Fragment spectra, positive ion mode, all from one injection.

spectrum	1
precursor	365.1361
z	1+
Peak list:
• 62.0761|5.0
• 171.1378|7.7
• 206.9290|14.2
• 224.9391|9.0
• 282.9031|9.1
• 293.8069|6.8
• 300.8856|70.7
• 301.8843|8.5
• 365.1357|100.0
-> Composition C20H22NaO5+; not identified further. This ion alone may not settle the call. RT = 7.1 min

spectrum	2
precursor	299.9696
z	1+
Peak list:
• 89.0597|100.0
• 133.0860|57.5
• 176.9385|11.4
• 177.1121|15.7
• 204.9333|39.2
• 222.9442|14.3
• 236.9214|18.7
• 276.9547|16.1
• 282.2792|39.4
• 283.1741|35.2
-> Low-mass fragments fit 89.0597 C4H9O2+. Often a marker: 89.0597 (polyethylene glycol unit); isomers are possible. RT = 6.4 min

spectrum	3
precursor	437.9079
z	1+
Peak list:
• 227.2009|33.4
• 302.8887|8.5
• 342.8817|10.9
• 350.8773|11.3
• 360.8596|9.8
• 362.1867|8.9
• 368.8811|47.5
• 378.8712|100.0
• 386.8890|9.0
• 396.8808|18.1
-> Likely inorganic or metal-containing ion. RT = 5.4 min

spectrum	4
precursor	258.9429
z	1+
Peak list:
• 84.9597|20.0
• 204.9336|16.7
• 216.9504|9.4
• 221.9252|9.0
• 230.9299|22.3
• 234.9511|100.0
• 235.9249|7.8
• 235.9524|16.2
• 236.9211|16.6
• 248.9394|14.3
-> Likely inorganic or metal-containing ion. RT = 5.5 min

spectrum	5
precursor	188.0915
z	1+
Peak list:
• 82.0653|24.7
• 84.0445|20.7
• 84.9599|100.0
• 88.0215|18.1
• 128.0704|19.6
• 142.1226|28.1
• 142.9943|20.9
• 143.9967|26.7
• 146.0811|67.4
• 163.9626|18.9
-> Best ion formula, uncertain: C8H14NO4+. Some main peaks are unassigned, so the spectrum may be mixed. RT = 7.2 min

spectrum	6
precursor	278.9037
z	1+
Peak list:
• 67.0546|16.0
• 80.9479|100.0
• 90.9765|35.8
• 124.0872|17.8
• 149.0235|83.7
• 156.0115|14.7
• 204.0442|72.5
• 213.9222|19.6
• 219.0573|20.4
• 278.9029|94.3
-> Likely inorganic or metal-containing ion. A better scan would help confirm this. RT = 7.6 min

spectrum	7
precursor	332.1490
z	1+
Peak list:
• 105.0335|4.6 = C7H5O+
• 135.0029|47.9
• 149.0598|100.0 = C9H9O2+
• 236.9656|3.4
-> [M+NH4]+ of C18H18O5; best candidate, uncertain: Diethylene glycol dibenzoate, O=C(OCCOCCOC(=O)c1ccccc1)c1ccccc1. Likely class: Benzene and substituted derivatives. RT = 7.0 min.
Structure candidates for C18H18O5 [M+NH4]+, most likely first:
  Diethylene glycol dibenzoate, O=C(OCCOCCOC(=O)c1ccccc1)c1ccccc1 (0.68)
  other (0.32)

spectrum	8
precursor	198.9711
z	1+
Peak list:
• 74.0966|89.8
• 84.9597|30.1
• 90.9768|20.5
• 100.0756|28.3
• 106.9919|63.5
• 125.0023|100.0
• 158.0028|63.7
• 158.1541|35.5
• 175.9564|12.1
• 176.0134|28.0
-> No confident match or formula. RT = 7.0 min

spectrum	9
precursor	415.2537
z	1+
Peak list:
• 73.0287|11.6 = C3H5O2+
• 87.0442|4.0
• 89.0597|100.0 = C4H9O2+
• 93.0653|3.3
• 119.0852|4.9 = C9H11+
• 133.0859|50.4 = C6H13O3+
• 175.1483|4.7 = C13H19+
• 177.1123|6.2 = C8H17O4+
• 368.8748|5.2
• 392.8610|5.1
-> [M+H]+ of C18H38O10; best candidate, uncertain: Nonaethylene glycol, OCCOCCOCCOCCOCCOCCOCCOCCOCCO. Likely class: Organooxygen compounds. RT = 6.9 min.
Structure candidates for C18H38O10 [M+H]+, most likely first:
  Nonaethylene glycol, OCCOCCOCCOCCOCCOCCOCCOCCOCCO (0.60)
  other (0.40)

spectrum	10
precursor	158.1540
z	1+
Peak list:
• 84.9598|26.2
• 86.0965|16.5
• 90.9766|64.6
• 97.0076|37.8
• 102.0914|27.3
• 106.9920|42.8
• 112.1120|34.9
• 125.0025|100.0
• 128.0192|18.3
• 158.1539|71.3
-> Best ion formula, uncertain: C9H20NO+. This spectrum alone may not be enough to confirm it. Some main peaks are unassigned, so the spectrum may be mixed. RT = 6.7 min

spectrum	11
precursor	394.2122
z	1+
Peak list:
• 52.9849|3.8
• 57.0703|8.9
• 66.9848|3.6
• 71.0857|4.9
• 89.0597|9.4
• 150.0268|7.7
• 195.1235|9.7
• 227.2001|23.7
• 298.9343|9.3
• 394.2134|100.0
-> Low-mass fragments fit 89.0597 C4H9O2+, 71.0857 C5H11+, 57.0703 C4H9+. Often a marker: 89.0597 (polyethylene glycol unit); isomers are possible. RT = 7.0 min

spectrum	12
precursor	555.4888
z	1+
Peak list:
• 84.0809|100.0 = C5H10N+
• 89.0597|7.9
• 90.9768|21.1
• 98.0965|44.1 = C6H12N+
• 124.0800|5.6
• 127.1230|29.1 = C7H15N2+
• 165.0913|40.2 = C10H13O2+
• 251.0546|5.7
• 447.4326|7.1 = C29H55N2O+
• 507.4293|5.8 = C34H55N2O+
-> Best ion formula, uncertain: C36H63N2O2+. RT = 7.4 min

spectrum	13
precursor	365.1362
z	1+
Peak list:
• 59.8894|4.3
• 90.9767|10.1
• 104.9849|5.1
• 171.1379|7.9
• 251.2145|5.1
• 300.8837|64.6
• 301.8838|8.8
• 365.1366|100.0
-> Composition C20H22NaO5+; not identified further. This ion alone may not settle the call. RT = 7.6 min

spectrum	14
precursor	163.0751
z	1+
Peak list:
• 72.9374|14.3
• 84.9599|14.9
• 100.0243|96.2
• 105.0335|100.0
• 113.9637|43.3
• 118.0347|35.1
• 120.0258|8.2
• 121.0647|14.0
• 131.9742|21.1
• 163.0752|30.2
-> Best ion formula, uncertain: C10H11O2+. Some main peaks are unassigned, so the spectrum may be mixed. RT = 7.3 min

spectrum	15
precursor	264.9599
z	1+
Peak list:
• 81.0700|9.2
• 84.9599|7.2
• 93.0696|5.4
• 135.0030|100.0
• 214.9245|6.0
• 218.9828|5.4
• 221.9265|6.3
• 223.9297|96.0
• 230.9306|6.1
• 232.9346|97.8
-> Neutral losses: CH4O to 232.9346. RT = 5.7 min

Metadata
MS platform: Q Exactive
Study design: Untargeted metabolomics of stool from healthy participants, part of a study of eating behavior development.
Sample: method: C18 RP-UHPLC, Q Exactive, positive mode; run type: blank
Title: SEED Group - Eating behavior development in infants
